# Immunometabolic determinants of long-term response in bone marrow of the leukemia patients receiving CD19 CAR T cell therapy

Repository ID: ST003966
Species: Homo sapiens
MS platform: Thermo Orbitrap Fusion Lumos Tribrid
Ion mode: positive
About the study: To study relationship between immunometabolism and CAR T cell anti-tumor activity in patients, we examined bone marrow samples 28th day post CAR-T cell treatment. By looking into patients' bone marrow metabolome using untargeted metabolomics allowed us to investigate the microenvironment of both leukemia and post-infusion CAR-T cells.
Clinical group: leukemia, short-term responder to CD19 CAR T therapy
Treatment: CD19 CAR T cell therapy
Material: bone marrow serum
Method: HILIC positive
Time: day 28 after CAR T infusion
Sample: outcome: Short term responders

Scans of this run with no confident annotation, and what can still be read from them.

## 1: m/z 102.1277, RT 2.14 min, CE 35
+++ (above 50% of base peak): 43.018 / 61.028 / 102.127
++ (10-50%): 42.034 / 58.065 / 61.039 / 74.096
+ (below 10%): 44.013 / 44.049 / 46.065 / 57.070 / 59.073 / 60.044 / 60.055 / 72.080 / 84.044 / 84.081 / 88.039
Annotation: Ion formula C6H16N+; adduct and structure open.

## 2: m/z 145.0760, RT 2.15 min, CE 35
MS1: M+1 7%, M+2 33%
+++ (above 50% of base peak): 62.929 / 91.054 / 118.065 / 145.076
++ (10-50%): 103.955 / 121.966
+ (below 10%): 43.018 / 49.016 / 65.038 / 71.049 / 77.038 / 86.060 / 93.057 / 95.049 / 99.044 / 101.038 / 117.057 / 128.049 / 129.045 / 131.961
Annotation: C9H9N2+; most likely C9H8N2 as [M+H]+. No structure assigned.
Peak formulas, by exact mass: 91.054 C7H7+ (C2H2N2 lost) | 118.065 C8H8N+ (HCN lost) | 128.049 C9H6N+ (NH3 lost) | 145.076 C9H9N2+ precursor
Chance of each structure for C9H8N2 [M+H]+: 3-Aminoquinoline, Nc1cnc2ccccc2c1: 0.25 | 5-aminoisoquinoline, Nc1cccc2cnccc12: 0.06 | none of these: 0.69

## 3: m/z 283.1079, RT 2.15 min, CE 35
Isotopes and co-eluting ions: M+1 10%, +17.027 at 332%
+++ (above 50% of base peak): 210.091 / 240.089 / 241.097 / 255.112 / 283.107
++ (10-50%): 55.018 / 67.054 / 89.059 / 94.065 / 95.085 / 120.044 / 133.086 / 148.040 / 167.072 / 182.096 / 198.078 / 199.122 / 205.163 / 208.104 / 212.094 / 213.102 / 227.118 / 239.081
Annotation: Ion formula C16H15N2O3+; adduct and structure open. A better scan would help confirm this.
Peak formulas, by exact mass: 55.018 C3H3O+ | 67.054 C5H7+ | 94.065 C6H8N+ | 120.044 C7H6NO+ | 148.040 C8H6NO2+ | 167.072 C12H9N+• | 182.096 C13H12N+ | 198.078 C12H10N2O+• | 199.122 C13H15N2+ (C3O3 lost) | 210.091 C14H12NO+ (C2H3NO2 lost) | 212.094 C13H12N2O+• | 213.102 C13H13N2O+ (C3H2O2 lost) | 239.081 C14H11N2O2+ (C2H4O lost) | 240.089 C14H12N2O2+• | 241.097 C14H13N2O2+ (C2H2O lost) | 255.112 C15H15N2O2+ (CO lost) | 283.107 C16H15N2O3+ precursor
Chance of each structure for C16H14N2O3 [M+H]+: Deoxynybomycin, Cc1cc(=O)n(C)c2c3c4c(cc12)c(C)cc(=O)n4CO3: 0.11 | C=C1c2c(C)cc(=O)[nH]c2C(=O)c2[nH]c(=O)cc(CC)c21: 0.05 | none of these: 0.84
